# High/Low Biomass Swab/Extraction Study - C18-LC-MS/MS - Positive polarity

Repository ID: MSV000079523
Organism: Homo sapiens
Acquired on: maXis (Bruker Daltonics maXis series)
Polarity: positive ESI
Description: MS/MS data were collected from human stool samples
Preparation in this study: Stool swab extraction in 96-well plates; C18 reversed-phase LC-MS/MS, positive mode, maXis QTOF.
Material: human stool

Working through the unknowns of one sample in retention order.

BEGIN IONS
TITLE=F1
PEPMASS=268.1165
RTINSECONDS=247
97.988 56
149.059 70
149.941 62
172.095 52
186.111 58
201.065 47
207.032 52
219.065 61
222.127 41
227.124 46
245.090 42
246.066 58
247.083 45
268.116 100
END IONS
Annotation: No confident match or formula.

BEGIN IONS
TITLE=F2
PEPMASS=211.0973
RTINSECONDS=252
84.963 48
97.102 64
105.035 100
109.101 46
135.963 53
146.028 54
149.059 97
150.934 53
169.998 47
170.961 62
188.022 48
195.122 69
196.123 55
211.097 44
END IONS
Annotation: Best ion formula, uncertain: C11H15O4+. This scan alone may not settle the call. Some main peaks are unassigned, so the spectrum may be mixed.

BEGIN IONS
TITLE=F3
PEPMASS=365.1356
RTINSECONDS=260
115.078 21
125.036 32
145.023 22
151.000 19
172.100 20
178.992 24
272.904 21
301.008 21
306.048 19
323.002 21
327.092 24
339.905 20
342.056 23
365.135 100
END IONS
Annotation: The ion is C20H22NaO5+. Another ion of the same compound would help confirm this. Some main peaks are unassigned, so the spectrum may be mixed.

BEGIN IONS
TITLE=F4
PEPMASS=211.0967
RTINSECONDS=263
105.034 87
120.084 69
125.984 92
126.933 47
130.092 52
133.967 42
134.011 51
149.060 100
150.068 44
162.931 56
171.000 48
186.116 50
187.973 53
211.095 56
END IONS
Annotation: Best ion formula, uncertain: C11H15O4+. Some main peaks are unassigned, so the spectrum may be mixed.

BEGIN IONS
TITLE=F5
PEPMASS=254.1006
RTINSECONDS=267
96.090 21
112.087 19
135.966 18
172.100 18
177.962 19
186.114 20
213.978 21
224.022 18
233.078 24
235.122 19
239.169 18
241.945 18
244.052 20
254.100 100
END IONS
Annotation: Best ion formula, uncertain: C10H17NNaO5+. This scan alone may not settle the call. Some main peaks are unassigned, so the spectrum may be mixed.

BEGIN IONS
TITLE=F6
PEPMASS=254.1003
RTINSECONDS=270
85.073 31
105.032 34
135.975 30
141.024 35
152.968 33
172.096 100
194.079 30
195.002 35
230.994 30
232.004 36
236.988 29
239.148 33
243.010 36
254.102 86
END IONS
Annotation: Best ion formula, uncertain: C10H17NNaO5+. This scan alone may not settle the call. Some main peaks are unassigned, so the spectrum may be mixed.

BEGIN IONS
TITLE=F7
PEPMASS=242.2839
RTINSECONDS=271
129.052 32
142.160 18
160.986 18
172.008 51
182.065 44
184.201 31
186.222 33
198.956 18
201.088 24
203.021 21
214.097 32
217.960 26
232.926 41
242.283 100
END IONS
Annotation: Best ion formula, uncertain: C16H36N+. Some main peaks are unassigned, so the spectrum may be mixed.

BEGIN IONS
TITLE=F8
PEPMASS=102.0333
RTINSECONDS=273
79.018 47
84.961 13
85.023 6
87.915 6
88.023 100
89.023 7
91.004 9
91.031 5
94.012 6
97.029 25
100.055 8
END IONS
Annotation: No confident match or formula.

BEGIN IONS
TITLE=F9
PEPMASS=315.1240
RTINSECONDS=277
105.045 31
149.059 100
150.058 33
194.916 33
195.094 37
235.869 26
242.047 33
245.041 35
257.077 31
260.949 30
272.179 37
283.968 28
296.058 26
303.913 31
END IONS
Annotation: Best ion formula, uncertain: C18H19O5+. Some main peaks are unassigned, so the spectrum may be mixed.

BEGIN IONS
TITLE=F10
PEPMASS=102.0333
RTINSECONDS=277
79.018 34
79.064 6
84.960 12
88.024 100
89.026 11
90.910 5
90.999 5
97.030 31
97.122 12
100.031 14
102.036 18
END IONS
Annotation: No confident match or formula.

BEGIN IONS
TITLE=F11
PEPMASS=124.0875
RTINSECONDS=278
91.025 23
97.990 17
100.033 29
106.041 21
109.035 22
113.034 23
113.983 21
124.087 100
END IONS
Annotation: Best ion formula, uncertain: C6H10N3+. This scan alone may not settle the call.

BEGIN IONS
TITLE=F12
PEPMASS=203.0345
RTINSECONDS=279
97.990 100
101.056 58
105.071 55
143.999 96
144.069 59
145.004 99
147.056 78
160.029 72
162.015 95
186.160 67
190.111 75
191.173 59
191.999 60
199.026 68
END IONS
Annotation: Losses from the precursor: HNCO to 160.029.

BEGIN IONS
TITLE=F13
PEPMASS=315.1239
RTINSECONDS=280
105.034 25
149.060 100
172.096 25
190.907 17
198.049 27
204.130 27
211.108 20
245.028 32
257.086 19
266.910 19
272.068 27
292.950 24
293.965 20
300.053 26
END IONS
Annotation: Best ion formula, uncertain: C18H19O5+. Some main peaks are unassigned, so the spectrum may be mixed.

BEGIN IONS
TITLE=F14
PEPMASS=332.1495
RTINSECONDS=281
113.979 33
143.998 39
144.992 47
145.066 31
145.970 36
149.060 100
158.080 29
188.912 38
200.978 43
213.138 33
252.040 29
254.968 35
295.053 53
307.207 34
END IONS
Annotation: Best ion formula, uncertain: C18H22NO5+. Some main peaks are unassigned, so the spectrum may be mixed.

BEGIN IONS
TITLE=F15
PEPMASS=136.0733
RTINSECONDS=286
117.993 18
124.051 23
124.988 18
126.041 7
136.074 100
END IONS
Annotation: Best ion formula, uncertain: C6H11NNaO+. This scan alone may not settle the call.

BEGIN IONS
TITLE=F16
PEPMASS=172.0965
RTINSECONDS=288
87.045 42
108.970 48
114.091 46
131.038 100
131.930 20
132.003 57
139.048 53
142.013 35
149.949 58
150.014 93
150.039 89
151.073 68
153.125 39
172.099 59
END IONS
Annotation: Low-mass fragments fit 87.045 C4H7O2+.

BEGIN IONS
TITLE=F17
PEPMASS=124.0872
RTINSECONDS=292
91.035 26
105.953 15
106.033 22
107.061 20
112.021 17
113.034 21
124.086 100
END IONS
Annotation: Best ion formula, uncertain: C6H10N3+. This scan alone may not settle the call.

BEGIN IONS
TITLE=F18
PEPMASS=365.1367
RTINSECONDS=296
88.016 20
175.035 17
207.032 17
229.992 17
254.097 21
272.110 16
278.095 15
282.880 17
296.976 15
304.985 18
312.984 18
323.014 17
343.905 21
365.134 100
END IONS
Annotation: The ion is C20H22NaO5+. Another ion of the same compound would help confirm this. Some main peaks are unassigned, so the spectrum may be mixed.

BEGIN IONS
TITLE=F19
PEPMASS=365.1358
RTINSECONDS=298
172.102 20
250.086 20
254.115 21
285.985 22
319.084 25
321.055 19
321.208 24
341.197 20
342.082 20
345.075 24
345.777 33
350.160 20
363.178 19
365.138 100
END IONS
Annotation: The ion is C20H22NaO5+. Another ion of the same compound would help confirm this. Some main peaks are unassigned, so the spectrum may be mixed.

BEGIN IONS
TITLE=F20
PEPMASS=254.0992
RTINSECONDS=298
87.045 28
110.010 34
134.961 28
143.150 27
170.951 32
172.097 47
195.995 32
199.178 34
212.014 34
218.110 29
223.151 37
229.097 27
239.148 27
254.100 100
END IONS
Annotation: Low-mass fragments fit 87.045 C4H7O2+.

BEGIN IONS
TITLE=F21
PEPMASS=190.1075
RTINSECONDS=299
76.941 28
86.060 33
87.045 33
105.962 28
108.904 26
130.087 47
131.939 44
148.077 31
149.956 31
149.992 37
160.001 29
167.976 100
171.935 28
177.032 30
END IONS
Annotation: Best ion formula, uncertain: C8H16NO4+. Some main peaks are unassigned, so the spectrum may be mixed.

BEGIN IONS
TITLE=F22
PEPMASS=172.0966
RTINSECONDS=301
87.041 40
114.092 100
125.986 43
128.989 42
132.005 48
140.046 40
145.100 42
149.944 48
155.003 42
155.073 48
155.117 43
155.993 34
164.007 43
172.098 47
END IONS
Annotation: Best ion formula, uncertain: C8H14NO3+. Possibly formed in the source.

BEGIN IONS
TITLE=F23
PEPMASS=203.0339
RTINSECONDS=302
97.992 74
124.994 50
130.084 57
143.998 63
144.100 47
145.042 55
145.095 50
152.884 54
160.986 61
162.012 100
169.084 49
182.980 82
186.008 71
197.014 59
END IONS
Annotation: Losses from the precursor: NH3 to 186.008, C3H6 to 160.986.

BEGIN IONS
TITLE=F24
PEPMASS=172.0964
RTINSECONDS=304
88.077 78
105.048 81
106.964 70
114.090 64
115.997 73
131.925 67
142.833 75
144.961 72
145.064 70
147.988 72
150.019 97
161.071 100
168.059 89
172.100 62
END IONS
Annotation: Low-mass fragments fit 88.077 C4H10NO+.

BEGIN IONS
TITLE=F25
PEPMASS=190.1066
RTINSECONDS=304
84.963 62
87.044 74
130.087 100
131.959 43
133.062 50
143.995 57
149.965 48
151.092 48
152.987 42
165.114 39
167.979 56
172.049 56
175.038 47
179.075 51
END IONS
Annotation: Losses from the precursor: C2H4O2 to 130.087. Low-mass fragments fit 87.044 C4H7O2+.

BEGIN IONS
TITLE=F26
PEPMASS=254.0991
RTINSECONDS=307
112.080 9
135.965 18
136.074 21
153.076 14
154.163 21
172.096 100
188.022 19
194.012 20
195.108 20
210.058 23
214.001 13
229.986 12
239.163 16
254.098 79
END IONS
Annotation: Best ion formula, uncertain: C10H17NNaO5+. This scan alone may not settle the call.

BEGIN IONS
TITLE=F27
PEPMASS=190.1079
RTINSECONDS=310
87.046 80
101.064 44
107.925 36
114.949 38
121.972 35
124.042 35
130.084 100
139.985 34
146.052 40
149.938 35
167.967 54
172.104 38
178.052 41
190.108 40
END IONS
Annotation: Best ion formula, uncertain: C8H16NO4+. This scan alone may not settle the call. Some main peaks are unassigned, so the spectrum may be mixed.

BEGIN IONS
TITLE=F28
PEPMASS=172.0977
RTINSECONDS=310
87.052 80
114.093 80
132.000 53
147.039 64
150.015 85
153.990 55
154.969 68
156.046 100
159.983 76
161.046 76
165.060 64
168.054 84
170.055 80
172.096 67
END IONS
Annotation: Best ion formula, uncertain: C8H14NO3+. Another ion of the same compound would help confirm this. Some main peaks are unassigned, so the spectrum may be mixed.

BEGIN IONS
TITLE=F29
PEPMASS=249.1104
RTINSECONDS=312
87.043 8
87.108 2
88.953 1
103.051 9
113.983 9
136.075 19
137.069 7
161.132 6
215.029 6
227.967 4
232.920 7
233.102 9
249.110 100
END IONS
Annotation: Best ion formula, uncertain: C12H18NaO4+. This scan alone may not settle the call.
